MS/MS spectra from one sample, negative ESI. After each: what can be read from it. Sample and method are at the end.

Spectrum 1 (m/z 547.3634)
- [59.0138 1000] C2H3O2-
- [61.9883 48]
- [75.0087 71] C2H3O3-
- [161.0244 11]
- [471.3484 47] C30H47O4-
- [547.3661 65] C32H51O7- precursor
ID: Tentative composition C32H51O7-. CE 27.5.

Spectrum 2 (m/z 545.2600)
- [57.0345 34]
- [59.0138 431] C2H3O2-
- [60.9930 135] CHO3-
- [61.9883 93]
- [69.0345 75] C4H5O-
- [71.0138 87] C3H3O2-
- [85.0294 35]
- [88.9880 954] C2HO4-
- [89.0244 64] C3H5O3-
- [101.0243 92] C4H5O3-
- [113.0244 56] C5H5O3-
- [119.0353 31]
- [139.1129 204] C9H15O-
- [157.0869 45] C8H13O3-
- [161.0452 93] C6H9O5-
- [183.1025 1000] C10H15O3-
- [184.1059 37]
- [319.1395 365]
ID: Tentative composition C26H41O12-. CE 27.5.

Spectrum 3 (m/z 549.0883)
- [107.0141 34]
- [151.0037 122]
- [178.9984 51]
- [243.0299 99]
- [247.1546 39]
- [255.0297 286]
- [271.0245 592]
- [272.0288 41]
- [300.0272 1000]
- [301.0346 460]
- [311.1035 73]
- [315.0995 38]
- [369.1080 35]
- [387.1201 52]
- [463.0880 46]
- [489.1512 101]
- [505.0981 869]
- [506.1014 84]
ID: Likely formula C24H22O15 ([M-H]-, ion C24H21O15-). CE 27.5.

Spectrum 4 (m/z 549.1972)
- [59.0138 140] C2H3O2-
- [60.9930 144] CHO3-
- [61.9883 138]
- [71.0139 34]
- [83.0138 450] C4H3O2-
- [88.9880 1000] C2HO4-
- [122.0373 87]
- [123.0450 41] C7H7O2-
- [133.0296 37]
- [137.0242 34]
- [137.0608 76] C8H9O2-
- [151.0401 68] C8H7O3-
- [161.0244 102] C9H5O3-
- [221.0820 33]
- [357.0981 66] C19H17O7-
- [372.1210 103]
- [387.1444 970]
- [388.1476 64]
ID: Tentative composition C27H33O12-. CE 27.5.

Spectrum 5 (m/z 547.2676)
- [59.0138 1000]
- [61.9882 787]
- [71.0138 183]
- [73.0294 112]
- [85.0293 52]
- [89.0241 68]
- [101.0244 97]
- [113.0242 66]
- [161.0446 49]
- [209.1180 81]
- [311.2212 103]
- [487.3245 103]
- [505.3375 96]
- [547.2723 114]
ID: By mass alone: 113.0242 C5H5O3-, 101.0244 C4H5O3-, 89.0241 C3H5O3-, 85.0293 C4H5O2-, 73.0294 C3H5O2-, 71.0138 C3H3O2-, 59.0138 C2H3O2-. No formula scored well. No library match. CE 27.5.

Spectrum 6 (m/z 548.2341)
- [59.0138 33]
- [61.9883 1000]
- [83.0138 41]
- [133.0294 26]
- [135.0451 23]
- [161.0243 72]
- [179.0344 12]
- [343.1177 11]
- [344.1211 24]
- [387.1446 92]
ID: Candidate ion formulas, none certain: C24H38NO13- 0.71. Assuming C24H38NO13-: fragments: 387.1446 C21H23O7-, 161.0243 C9H5O3-, 83.0138 C4H3O2-. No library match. CE 27.5.

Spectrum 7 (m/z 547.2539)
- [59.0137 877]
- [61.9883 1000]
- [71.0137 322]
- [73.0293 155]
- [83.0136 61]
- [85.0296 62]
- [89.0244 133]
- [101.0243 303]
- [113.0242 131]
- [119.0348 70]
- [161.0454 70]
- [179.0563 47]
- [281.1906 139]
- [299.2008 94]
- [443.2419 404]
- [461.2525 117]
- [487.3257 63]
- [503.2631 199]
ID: By mass alone: 113.0242 C5H5O3-, 101.0243 C4H5O3-, 89.0244 C3H5O3-, 85.0296 C4H5O2-, 83.0136 C4H3O2-, 73.0293 C3H5O2-, 71.0137 C3H3O2-, 59.0137 C2H3O2-. No formula scored well. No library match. CE 27.5.

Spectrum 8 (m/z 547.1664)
- [59.0138 151] C2H3O2-
- [65.0396 242] C5H5-
- [69.0346 50] C4H5O-
- [71.0138 144] C3H3O2-
- [85.0295 51] C4H5O2-
- [89.0244 75] C3H5O3-
- [93.0345 46] C6H5O-
- [101.0244 103] C4H5O3-
- [113.0246 70] C5H5O3-
- [121.0660 159] C8H9O-
- [139.0400 378] C7H7O3-
- [165.0556 235] C9H9O3-
- [183.0660 223] C9H11O4-
- [209.0457 73] C10H9O5-
- [345.1186 247]
- [389.1087 1000] C16H21O11-
- [390.1124 57]
- [547.1643 81] C23H31O15- precursor
ID: Tentative composition C23H31O15-. CE 27.5.

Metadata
Study organism: Forsythia viridissima
Mass spectrometer: Q Exactive
Data set: Reference metabolome of Forsythia viridissima, several tissues, redundant spectra removed
